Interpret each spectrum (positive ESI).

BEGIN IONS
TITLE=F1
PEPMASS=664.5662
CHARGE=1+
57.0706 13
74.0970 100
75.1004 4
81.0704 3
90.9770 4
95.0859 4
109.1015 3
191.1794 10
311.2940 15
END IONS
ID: Formula candidates: C44H74NO3+, score 0.73. If C44H74NO3+: fragment formulas: 311.2940 C20H39O2+, 191.1794 C14H23+, 57.0706 C4H9+. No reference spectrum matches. Eluted at 12.0 min.

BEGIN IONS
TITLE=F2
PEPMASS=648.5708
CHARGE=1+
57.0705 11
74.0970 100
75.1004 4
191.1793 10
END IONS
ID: Formula candidates: C44H74NO2+, score 0.79. If C44H74NO2+: peaks explained: 191.1793 C14H23+, 57.0705 C4H9+. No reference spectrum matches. Eluted at 12.0 min.

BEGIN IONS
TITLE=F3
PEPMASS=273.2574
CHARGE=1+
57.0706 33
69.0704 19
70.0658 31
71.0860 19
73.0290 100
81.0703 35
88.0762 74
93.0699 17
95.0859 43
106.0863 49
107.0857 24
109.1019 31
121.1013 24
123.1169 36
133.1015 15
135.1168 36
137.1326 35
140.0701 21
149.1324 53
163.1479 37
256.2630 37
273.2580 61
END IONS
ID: Fragments with one fitting formula: 149.1324 C11H17+, 137.1326 C10H17+, 107.0857 C8H11+, 95.0859 C7H11+, 93.0699 C7H9+, 81.0703 C6H9+, 73.0290 C3H5O2+, 71.0860 C5H11+, 69.0704 C5H9+. Formula: undetermined. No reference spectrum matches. Eluted at 12.0 min.

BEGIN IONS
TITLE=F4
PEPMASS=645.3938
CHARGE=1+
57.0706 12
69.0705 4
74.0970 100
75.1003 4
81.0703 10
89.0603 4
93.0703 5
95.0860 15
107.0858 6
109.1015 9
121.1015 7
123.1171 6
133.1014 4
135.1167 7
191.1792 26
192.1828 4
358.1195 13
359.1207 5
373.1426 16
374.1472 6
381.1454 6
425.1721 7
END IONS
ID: Fragments with one fitting formula: 109.1015 C8H13+, 107.0858 C8H11+, 95.0860 C7H11+, 93.0703 C7H9+, 81.0703 C6H9+, 74.0970 C4H12N+. Formula: undetermined. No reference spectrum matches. Eluted at 11.9 min.

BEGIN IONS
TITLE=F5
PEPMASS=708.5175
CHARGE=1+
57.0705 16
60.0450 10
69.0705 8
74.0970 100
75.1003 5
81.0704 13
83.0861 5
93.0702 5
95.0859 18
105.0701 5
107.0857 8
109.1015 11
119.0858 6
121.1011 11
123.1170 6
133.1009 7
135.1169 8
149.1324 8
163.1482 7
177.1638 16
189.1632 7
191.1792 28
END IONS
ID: Formula candidates: C37H75NO9P+, score 0.68. The first would be C37H74NO9P as [M+H]+. If C37H75NO9P+: assigned ions: 191.1792 C14H23+, 189.1632 C14H21+, 177.1638 C13H21+, 163.1482 C12H19+, 149.1324 C11H17+, 119.0858 C9H11+, 109.1015 C8H13+, 107.0857 C8H11+, 105.0701 C8H9+, 95.0859 C7H11+, 93.0702 C7H9+, 83.0861 C6H11+, 81.0704 C6H9+, 74.0970 C4H12N+, 69.0705 C5H9+, 60.0450 C2H6NO+, 57.0705 C4H9+. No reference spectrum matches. Eluted at 12.0 min.

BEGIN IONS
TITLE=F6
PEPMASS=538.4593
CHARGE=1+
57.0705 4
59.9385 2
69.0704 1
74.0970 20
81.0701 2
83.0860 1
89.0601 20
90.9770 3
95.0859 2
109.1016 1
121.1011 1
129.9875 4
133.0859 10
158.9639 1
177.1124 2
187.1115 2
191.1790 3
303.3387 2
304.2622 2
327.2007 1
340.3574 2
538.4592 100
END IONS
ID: Ion formula probably C34H61NNaO2+. Another ion of the same compound would help confirm this. Estimated probability 0.68. Eluted at 11.9 min.
Fragment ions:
57.0705 C4H9+
69.0704 C5H9+
74.0970 C4H12N+
81.0701 C6H9+
83.0860 C6H11+
95.0859 C7H11+
109.1016 C8H13+
187.1115 C13H15O+
191.1790 C14H23+
304.2622 C18H35NNaO+
340.3574 C22H46NO+
538.4592 C34H61NNaO2+ (precursor)

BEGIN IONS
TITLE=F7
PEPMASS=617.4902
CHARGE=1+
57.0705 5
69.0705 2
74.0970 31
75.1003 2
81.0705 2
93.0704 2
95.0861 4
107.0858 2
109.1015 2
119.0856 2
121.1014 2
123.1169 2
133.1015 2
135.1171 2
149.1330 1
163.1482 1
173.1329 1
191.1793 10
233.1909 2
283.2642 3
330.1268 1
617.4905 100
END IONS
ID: Fragments with one fitting formula: 109.1015 C8H13+, 107.0858 C8H11+, 95.0861 C7H11+, 93.0704 C7H9+, 74.0970 C4H12N+. Formula candidates: C37H65N2O5+, score 0.11. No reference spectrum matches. Eluted at 12.0 min.

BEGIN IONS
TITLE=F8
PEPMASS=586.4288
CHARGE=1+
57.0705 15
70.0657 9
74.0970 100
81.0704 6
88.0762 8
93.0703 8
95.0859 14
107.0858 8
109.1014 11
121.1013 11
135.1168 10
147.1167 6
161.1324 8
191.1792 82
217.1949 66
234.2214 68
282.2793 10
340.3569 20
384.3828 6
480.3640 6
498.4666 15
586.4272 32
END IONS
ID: Fragments with one fitting formula: 161.1324 C12H17+, 109.1014 C8H13+, 107.0858 C8H11+, 95.0859 C7H11+, 93.0703 C7H9+, 88.0762 C4H10NO+, 81.0704 C6H9+, 74.0970 C4H12N+, 70.0657 C4H8N+. Formula candidates: C30H61NNaO8+, score 0.20; C36H60NO3S+, score 0.10. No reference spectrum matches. Eluted at 12.0 min.

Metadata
Source given for the study: environmental samples
Acquired on: Q Exactive HF
Preparation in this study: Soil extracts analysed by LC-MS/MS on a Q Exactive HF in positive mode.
Setting: forest
Material: forest soil
Method: positive mode LC-MS/MS, Q Exactive HF
Project: Tuebingen Forest Soil Meta-Metabolome
MassIVE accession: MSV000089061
